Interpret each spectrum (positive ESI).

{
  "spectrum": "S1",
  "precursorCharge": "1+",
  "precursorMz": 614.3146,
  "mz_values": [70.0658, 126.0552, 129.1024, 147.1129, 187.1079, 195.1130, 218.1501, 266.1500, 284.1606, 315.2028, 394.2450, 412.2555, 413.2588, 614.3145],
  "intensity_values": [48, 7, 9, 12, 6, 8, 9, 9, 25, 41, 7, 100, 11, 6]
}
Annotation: Ion formula probably C26H44N7O10+. Elutes at 485 s.
Peak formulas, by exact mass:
m/z 70.0658 C4H8N+
m/z 126.0552 C6H8NO2+
m/z 129.1024 C6H13N2O+
m/z 147.1129 C6H15N2O2+
m/z 187.1079 C8H15N2O3+
m/z 195.1130 C10H15N2O2+
m/z 218.1501 C9H20N3O3+
m/z 266.1500 C13H20N3O3+
m/z 284.1606 C13H22N3O4+
m/z 614.3145 C26H44N7O10+ (precursor)
Ranked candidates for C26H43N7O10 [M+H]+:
0.11 CC(NC(=O)C1CCCN1C(=O)C(CCCCN)NC(=O)C1CCCN1C(=O)C(CO)NC(=O)C(N)CC(=O)O)C(=O)O (in silico)
0.89 not listed

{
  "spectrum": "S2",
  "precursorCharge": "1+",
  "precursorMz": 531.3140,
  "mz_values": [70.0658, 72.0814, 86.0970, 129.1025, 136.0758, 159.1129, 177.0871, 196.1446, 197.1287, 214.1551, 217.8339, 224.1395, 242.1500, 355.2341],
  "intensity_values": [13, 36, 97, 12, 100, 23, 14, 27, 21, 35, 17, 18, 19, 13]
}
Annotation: By mass alone: 136.0758 C8H10NO+, 129.1025 C6H13N2O+, 86.0970 C5H12N+, 72.0814 C4H10N+, 70.0658 C4H8N+. Formula candidates: C23H43N6O8+ 0.11. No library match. Elutes at 487 s.

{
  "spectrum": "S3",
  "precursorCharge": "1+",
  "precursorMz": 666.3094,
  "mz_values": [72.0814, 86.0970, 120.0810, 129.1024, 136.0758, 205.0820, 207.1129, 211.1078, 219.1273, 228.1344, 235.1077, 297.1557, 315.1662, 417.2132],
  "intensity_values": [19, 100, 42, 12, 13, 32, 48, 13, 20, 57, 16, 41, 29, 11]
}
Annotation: By mass alone: 136.0758 C8H10NO+, 129.1024 C6H13N2O+, 120.0810 C8H10N+, 86.0970 C5H12N+, 72.0814 C4H10N+. No confident formula. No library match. Elutes at 477 s.

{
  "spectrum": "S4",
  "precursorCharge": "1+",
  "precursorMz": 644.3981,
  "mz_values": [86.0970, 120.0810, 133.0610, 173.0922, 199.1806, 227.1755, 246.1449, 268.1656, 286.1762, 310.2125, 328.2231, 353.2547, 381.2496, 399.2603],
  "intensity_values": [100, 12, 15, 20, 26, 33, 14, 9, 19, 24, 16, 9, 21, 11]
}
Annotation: By mass alone: 173.0922 C7H13N2O3+, 120.0810 C8H10N+, 86.0970 C5H12N+. No confident formula. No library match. Elutes at 625 s.

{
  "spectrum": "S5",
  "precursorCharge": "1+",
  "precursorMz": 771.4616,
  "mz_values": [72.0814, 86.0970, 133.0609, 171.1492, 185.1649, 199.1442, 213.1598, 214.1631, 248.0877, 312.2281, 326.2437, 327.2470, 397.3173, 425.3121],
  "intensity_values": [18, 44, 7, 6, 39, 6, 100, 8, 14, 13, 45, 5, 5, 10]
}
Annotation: By mass alone: 86.0970 C5H12N+, 72.0814 C4H10N+. No confident formula. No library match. Elutes at 702 s.

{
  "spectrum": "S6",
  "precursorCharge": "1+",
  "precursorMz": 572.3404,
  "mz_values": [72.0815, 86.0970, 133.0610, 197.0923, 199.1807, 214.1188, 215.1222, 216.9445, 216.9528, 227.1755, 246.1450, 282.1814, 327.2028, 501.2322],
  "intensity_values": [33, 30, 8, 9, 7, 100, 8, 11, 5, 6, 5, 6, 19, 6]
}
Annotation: Ion formula probably C25H46N7O8+. Elutes at 578 s.
Peak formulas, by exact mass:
m/z 72.0815 C4H10N+
m/z 86.0970 C5H12N+
m/z 133.0610 C4H9N2O3+
m/z 197.0923 C9H13N2O3+
m/z 199.1807 C11H23N2O+
m/z 214.1188 C9H16N3O3+
m/z 227.1755 C12H23N2O2+
m/z 246.1450 C10H20N3O4+
m/z 282.1814 C14H24N3O3+
Ranked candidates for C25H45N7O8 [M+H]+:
0.12 CCC(C)C(NC(=O)C(N)CCC(N)=O)C(=O)NC(C(=O)NCC(=O)NCC(=O)NC(C(=O)O)C(C)C)C(C)C
0.04 CC(C)CC(NC(=O)C(NC(=O)CNC(=O)CN)C(C)C)C(=O)NC(C(=O)NC(CCC(N)=O)C(=O)O)C(C)C
0.84 not listed

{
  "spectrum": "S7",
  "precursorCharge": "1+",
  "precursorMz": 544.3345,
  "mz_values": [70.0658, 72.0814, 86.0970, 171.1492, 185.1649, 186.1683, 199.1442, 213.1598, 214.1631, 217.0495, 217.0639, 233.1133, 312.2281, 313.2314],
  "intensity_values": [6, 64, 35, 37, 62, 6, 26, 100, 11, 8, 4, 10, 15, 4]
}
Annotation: [M+H]+ of C25H45N5O8; a weak lead is CC(C)C(N)C(=O)NC(C(=O)NC(C(=O)NC(C(=O)NC(CCC(=O)O)C(=O)O)C(C)C)C(C)C)C(C)C or something close to it. Likely class: Carboxylic acids and derivatives. Elutes at 509 s.
Peak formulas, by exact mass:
m/z 70.0658 C4H8N+
m/z 72.0814 C4H10N+
m/z 86.0970 C5H12N+
m/z 171.1492 C9H19N2O+
m/z 185.1649 C10H21N2O+
m/z 199.1442 C10H19N2O2+
m/z 213.1598 C11H21N2O2+
m/z 217.0495 C12H9O4+
m/z 233.1133 C9H17N2O5+
m/z 312.2281 C16H30N3O3+

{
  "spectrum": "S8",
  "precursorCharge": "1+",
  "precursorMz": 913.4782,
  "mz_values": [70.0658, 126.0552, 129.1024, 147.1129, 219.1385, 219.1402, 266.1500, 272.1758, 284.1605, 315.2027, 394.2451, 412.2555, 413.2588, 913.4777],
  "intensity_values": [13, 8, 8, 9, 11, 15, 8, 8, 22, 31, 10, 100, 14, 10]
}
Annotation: By mass alone: 147.1129 C6H15N2O2+, 129.1024 C6H13N2O+, 126.0552 C6H8NO2+, 70.0658 C4H8N+. No confident formula. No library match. Elutes at 486 s.

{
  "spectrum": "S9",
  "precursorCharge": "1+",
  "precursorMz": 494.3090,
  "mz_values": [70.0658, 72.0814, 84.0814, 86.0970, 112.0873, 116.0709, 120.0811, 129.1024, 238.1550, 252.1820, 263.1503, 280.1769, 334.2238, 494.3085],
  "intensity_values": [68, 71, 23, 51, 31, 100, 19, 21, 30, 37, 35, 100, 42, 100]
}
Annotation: By mass alone: 129.1024 C6H13N2O+, 120.0811 C8H10N+, 116.0709 C5H10NO2+, 112.0873 C5H10N3+, 86.0970 C5H12N+, 84.0814 C5H10N+, 72.0814 C4H10N+, 70.0658 C4H8N+. No confident formula. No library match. Elutes at 535 s.

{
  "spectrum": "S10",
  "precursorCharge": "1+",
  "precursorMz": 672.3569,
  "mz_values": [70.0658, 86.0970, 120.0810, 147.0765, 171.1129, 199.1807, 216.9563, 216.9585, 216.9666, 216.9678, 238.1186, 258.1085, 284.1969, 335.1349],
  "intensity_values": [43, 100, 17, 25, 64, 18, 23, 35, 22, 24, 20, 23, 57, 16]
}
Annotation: Ion formula probably C29H50N7O11+. This spectrum alone may not be enough to confirm it. Elutes at 548 s.
Peak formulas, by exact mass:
m/z 70.0658 C4H8N+
m/z 86.0970 C5H12N+
m/z 120.0810 C8H10N+
m/z 147.0765 C5H11N2O3+
m/z 171.1129 C8H15N2O2+
m/z 199.1807 C11H23N2O+
m/z 238.1186 C11H16N3O3+
m/z 258.1085 C10H16N3O5+

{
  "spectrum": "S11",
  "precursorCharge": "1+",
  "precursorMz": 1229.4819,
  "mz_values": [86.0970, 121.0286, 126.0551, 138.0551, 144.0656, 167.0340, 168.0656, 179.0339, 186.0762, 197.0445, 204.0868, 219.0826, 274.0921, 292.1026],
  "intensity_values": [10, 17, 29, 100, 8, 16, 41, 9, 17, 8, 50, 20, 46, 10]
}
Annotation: By mass alone: 144.0656 C6H10NO3+, 138.0551 C7H8NO2+, 126.0551 C6H8NO2+, 86.0970 C5H12N+. No confident formula. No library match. Elutes at 690 s.

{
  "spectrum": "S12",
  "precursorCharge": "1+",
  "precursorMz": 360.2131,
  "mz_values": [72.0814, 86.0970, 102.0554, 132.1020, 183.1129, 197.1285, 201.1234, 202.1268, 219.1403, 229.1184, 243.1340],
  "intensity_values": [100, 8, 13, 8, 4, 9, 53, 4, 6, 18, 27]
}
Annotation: Ion C16H30N3O6+, likely [M+H]+ of C16H29N3O6; structure open. Elutes at 503 s.
Peak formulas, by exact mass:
m/z 72.0814 C4H10N+
m/z 86.0970 C5H12N+
m/z 102.0554 C4H8NO2+
m/z 132.1020 C6H14NO2+
m/z 183.1129 C9H15N2O2+ (loss of C7H15NO4)
m/z 197.1285 C10H17N2O2+ (loss of C6H13NO4)
m/z 201.1234 C9H17N2O3+ (loss of C7H13NO3)
m/z 229.1184 C10H17N2O4+ (loss of C6H13NO2)
m/z 243.1340 C11H19N2O4+ (loss of C5H11NO2)
Ranked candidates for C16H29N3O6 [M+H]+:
0.07 Val-Glu-Ile, CCC(C)C(NC(=O)C(CCC(=O)O)NC(=O)C(N)C(C)C)C(=O)O
0.03 Glu-Val-Ile, CCC(C)C(NC(=O)C(NC(=O)C(N)CCC(=O)O)C(C)C)C(=O)O
0.90 not listed

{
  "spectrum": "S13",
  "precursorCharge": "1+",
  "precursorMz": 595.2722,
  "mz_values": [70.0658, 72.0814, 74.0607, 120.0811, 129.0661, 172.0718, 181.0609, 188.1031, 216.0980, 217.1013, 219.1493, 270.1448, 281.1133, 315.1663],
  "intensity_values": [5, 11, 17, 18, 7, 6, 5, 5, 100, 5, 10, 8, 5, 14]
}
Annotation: By mass alone: 172.0718 C6H10N3O3+, 129.0661 C5H9N2O2+, 120.0811 C8H10N+, 74.0607 C3H8NO+, 72.0814 C4H10N+, 70.0658 C4H8N+. No confident formula. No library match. Elutes at 513 s.

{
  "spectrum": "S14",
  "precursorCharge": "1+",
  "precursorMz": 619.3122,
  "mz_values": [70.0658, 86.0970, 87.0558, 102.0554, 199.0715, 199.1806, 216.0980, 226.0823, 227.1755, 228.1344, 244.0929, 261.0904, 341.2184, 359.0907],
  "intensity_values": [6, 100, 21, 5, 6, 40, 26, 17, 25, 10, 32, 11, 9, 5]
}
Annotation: By mass alone: 87.0558 C3H7N2O+, 86.0970 C5H12N+, 70.0658 C4H8N+. No confident formula. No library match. Elutes at 578 s.

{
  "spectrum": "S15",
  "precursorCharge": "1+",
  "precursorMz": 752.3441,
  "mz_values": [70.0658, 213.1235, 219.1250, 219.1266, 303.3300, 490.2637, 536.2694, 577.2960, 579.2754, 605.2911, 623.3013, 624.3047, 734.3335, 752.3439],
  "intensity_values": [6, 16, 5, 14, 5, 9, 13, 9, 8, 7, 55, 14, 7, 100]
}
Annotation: Ion formula probably C31H51N7NaO13+. Elutes at 539 s.
Peak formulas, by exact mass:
m/z 70.0658 C4H8N+
m/z 213.1235 C10H17N2O3+
m/z 219.1250 C11H15N4O+
m/z 219.1266 C13H17NO2+•
m/z 734.3335 C31H49N7NaO12+ (loss of H2O)
m/z 752.3439 C31H51N7NaO13+ (precursor)

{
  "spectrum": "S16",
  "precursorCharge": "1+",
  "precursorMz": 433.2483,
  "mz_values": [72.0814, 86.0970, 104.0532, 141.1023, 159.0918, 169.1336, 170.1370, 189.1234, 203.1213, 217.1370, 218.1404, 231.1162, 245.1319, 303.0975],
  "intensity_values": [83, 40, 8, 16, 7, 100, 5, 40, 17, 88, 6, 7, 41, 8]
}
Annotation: Ion formula probably C19H37N4O5S+. Elutes at 507 s.
Peak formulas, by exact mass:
m/z 72.0814 C4H10N+
m/z 86.0970 C5H12N+
m/z 104.0532 C4H10NS+
m/z 141.1023 C7H13N2O+
m/z 159.0918 C10H11N2+
m/z 169.1336 C9H17N2O+
m/z 189.1234 C8H17N2O3+
m/z 203.1213 C9H19N2OS+
m/z 217.1370 C10H21N2OS+
m/z 231.1162 C10H19N2O2S+
m/z 245.1319 C11H21N2O2S+ (loss of C8H16N2O3)

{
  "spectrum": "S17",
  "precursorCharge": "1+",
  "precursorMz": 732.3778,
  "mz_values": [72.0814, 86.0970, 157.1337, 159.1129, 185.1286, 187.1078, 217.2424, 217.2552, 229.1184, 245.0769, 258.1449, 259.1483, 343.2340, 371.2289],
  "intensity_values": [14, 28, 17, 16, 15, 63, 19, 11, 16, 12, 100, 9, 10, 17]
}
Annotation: Ion formula probably C31H54N7O13+. Elutes at 500 s.
Peak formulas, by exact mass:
m/z 72.0814 C4H10N+
m/z 86.0970 C5H12N+
m/z 157.1337 C8H17N2O+
m/z 159.1129 C7H15N2O2+
m/z 185.1286 C9H17N2O2+
m/z 187.1078 C8H15N2O3+
m/z 229.1184 C10H17N2O4+
m/z 245.0769 C9H13N2O6+
m/z 258.1449 C11H20N3O4+

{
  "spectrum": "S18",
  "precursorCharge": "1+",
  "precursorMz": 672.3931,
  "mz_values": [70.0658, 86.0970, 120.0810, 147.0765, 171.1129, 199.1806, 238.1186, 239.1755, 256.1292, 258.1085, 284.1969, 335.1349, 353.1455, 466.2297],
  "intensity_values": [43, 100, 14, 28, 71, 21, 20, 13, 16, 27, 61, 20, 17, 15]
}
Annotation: By mass alone: 147.0765 C5H11N2O3+, 120.0810 C8H10N+, 86.0970 C5H12N+, 70.0658 C4H8N+. No confident formula. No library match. Elutes at 546 s.

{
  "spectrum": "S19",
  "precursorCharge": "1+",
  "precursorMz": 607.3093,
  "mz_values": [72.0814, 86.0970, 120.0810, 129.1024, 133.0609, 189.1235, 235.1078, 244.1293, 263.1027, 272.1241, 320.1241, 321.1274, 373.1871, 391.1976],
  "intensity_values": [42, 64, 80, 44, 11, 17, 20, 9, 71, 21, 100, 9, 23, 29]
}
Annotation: Ion formula probably C28H43N6O9+. Elutes at 687 s.
Peak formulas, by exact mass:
m/z 72.0814 C4H10N+
m/z 86.0970 C5H12N+
m/z 120.0810 C8H10N+
m/z 129.1024 C6H13N2O+
m/z 133.0609 C4H9N2O3+
m/z 189.1235 C8H17N2O3+
m/z 235.1078 C12H15N2O3+
m/z 244.1293 C10H18N3O4+
m/z 263.1027 C13H15N2O4+

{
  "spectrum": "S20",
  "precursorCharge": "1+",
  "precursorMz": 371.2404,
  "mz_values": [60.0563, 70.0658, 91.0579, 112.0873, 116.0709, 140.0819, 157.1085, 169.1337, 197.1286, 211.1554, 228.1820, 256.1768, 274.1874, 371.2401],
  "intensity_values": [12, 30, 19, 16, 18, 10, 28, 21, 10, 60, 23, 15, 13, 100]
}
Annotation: [M+H]+ of C16H30N6O4; a weak lead is Arg-Val-Pro, CC(C)C(NC(=O)C(N)CCCN=C(N)N)C(=O)N1CCCC1C(=O)O or something close to it. Elutes at 531 s.
Peak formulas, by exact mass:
m/z 70.0658 C4H8N+
m/z 112.0873 C5H10N3+
m/z 116.0709 C5H10NO2+
m/z 140.0819 C6H10N3O+
m/z 157.1085 C6H13N4O+
m/z 169.1337 C9H17N2O+
m/z 197.1286 C10H17N2O2+ (loss of C6H14N4O2)
m/z 211.1554 C10H19N4O+ (loss of C6H12N2O3)
m/z 228.1820 C10H22N5O+ (loss of C6H9NO3)
m/z 256.1768 C11H22N5O2+ (loss of C5H9NO2)
m/z 274.1874 C11H24N5O3+ (loss of C5H7NO)
m/z 371.2401 C16H31N6O4+ (precursor)
Ranked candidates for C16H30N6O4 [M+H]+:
0.22 Arg-Val-Pro, CC(C)C(NC(=O)C(N)CCCN=C(N)N)C(=O)N1CCCC1C(=O)O
0.78 not listed

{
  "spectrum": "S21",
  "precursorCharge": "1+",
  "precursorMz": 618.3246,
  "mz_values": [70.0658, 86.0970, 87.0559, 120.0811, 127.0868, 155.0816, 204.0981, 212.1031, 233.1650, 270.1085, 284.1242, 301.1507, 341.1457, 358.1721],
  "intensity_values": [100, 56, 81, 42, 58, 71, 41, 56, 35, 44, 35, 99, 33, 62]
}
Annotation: Ion formula probably C29H44N7O8+. Elutes at 586 s.
Peak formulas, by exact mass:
m/z 70.0658 C4H8N+
m/z 86.0970 C5H12N+
m/z 87.0559 C3H7N2O+
m/z 120.0811 C8H10N+
m/z 127.0868 C6H11N2O+
m/z 155.0816 C7H11N2O2+
m/z 204.0981 C7H14N3O4+
m/z 212.1031 C9H14N3O3+
m/z 233.1650 C14H21N2O+
m/z 270.1085 C11H16N3O5+
m/z 284.1242 C12H18N3O5+
m/z 358.1721 C14H24N5O6+

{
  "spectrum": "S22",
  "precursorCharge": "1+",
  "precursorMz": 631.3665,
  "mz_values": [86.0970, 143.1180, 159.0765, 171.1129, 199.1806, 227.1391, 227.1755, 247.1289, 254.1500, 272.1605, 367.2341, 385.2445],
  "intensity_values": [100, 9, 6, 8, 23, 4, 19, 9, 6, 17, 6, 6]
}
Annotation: By mass alone: 159.0765 C6H11N2O3+, 143.1180 C7H15N2O+, 86.0970 C5H12N+. Formula candidates: C28H51N6O10+ 0.14. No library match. Elutes at 662 s.

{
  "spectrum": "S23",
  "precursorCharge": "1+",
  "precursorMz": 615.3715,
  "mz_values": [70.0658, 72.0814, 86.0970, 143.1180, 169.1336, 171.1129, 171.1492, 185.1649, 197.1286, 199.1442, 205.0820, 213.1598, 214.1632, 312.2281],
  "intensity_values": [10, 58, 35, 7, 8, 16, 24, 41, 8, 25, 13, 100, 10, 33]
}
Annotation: By mass alone: 143.1180 C7H15N2O+, 86.0970 C5H12N+, 72.0814 C4H10N+, 70.0658 C4H8N+. Formula candidates: C28H51N6O9+ 0.17. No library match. Elutes at 549 s.

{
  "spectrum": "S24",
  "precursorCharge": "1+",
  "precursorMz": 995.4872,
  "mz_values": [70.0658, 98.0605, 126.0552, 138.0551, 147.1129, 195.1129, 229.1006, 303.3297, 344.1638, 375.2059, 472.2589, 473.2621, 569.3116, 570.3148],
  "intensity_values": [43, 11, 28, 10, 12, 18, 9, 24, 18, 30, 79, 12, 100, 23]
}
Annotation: By mass alone: 147.1129 C6H15N2O2+, 138.0551 C7H8NO2+, 126.0552 C6H8NO2+, 98.0605 C5H8NO+, 70.0658 C4H8N+. No confident formula. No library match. Elutes at 550 s.

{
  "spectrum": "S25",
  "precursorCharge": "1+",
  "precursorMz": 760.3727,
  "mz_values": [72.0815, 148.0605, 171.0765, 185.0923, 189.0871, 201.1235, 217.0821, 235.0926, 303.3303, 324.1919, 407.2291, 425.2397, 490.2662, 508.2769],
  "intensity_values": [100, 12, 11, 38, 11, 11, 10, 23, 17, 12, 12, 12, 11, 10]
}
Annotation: Ion formula probably C32H54N7O14+. This spectrum alone may not be enough to confirm it. Elutes at 540 s.
Peak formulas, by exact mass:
m/z 72.0815 C4H10N+
m/z 148.0605 C5H10NO4+
m/z 171.0765 C7H11N2O3+
m/z 185.0923 C8H13N2O3+
m/z 189.0871 C7H13N2O4+
m/z 201.1235 C9H17N2O3+
m/z 217.0821 C8H13N2O5+
m/z 235.0926 C8H15N2O6+

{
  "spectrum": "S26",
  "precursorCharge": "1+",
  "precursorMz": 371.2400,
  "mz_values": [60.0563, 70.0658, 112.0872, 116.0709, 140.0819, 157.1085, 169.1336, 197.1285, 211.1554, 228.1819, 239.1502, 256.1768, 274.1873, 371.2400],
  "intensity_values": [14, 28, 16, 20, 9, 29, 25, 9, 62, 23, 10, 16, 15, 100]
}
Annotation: [M+H]+ of C16H30N6O4; a weak lead is Arg-Val-Pro, CC(C)C(NC(=O)C(N)CCCN=C(N)N)C(=O)N1CCCC1C(=O)O or something close to it. Likely class: Carboxylic acids and derivatives. Elutes at 493 s.
Peak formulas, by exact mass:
m/z 70.0658 C4H8N+
m/z 112.0872 C5H10N3+
m/z 116.0709 C5H10NO2+
m/z 140.0819 C6H10N3O+
m/z 157.1085 C6H13N4O+
m/z 169.1336 C9H17N2O+
m/z 197.1285 C10H17N2O2+ (loss of C6H14N4O2)
m/z 211.1554 C10H19N4O+ (loss of C6H12N2O3)
m/z 228.1819 C10H22N5O+ (loss of C6H9NO3)
m/z 239.1502 C11H19N4O2+ (loss of C5H12N2O2)
m/z 256.1768 C11H22N5O2+ (loss of C5H9NO2)
m/z 274.1873 C11H24N5O3+ (loss of C5H7NO)
m/z 371.2400 C16H31N6O4+ (precursor)
Ranked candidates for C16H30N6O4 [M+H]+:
0.22 Arg-Val-Pro, CC(C)C(NC(=O)C(N)CCCN=C(N)N)C(=O)N1CCCC1C(=O)O
0.78 not listed

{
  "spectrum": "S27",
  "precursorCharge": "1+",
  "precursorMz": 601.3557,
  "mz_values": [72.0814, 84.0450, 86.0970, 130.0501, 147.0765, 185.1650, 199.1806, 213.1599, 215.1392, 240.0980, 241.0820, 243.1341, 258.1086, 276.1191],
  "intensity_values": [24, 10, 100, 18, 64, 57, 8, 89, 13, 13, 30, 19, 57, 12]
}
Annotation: Ion C27H49N6O9+, likely [M+H]+ of C27H48N6O9; structure open. Elutes at 479 s.
Peak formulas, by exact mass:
m/z 72.0814 C4H10N+
m/z 84.0450 C4H6NO+
m/z 86.0970 C5H12N+
m/z 130.0501 C5H8NO3+
m/z 147.0765 C5H11N2O3+
m/z 185.1650 C10H21N2O+
m/z 199.1806 C11H23N2O+
m/z 213.1599 C11H21N2O2+
m/z 215.1392 C10H19N2O3+
m/z 240.0980 C10H14N3O4+
m/z 241.0820 C10H13N2O5+
m/z 243.1341 C11H19N2O4+
m/z 258.1086 C10H16N3O5+
m/z 276.1191 C10H18N3O6+

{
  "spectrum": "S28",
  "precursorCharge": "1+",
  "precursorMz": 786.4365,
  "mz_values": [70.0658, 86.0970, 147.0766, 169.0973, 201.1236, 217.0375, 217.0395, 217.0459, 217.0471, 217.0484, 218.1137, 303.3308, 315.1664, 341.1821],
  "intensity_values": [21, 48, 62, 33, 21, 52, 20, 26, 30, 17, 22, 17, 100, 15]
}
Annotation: By mass alone: 147.0766 C5H11N2O3+, 86.0970 C5H12N+, 70.0658 C4H8N+. No confident formula. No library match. Elutes at 533 s.

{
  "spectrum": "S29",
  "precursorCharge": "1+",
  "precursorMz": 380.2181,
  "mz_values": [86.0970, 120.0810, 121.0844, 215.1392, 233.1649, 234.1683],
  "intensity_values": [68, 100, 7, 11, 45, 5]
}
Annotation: [M+H]+ of C19H29N3O5; a weak lead is Leu-Phe-Thr, CC(C)CC(N)C(=O)NC(Cc1ccccc1)C(=O)NC(C(=O)O)C(C)O or something close to it. Likely class: Polypeptides. Elutes at 488 s.
Peak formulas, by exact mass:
m/z 86.0970 C5H12N+
m/z 120.0810 C8H10N+
m/z 215.1392 C10H19N2O3+ (loss of C9H11NO2)
m/z 233.1649 C14H21N2O+ (loss of C5H9NO4)
Ranked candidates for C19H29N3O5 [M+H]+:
0.22 Ile-Phe-Thr, CCC(C)C(N)C(=O)NC(Cc1ccccc1)C(=O)NC(C(=O)O)C(C)O
0.19 Leu-Phe-Thr, CC(C)CC(N)C(=O)NC(Cc1ccccc1)C(=O)NC(C(=O)O)C(C)O
0.59 not listed

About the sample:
Sample origin: Vipera
Mass spectrometer: Q Exactive HF
Preparation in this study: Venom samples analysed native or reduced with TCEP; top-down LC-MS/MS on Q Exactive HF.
Treatment: native (not reduced)
Material: venom
Project: Top-down venomics of 12 turkish viper species
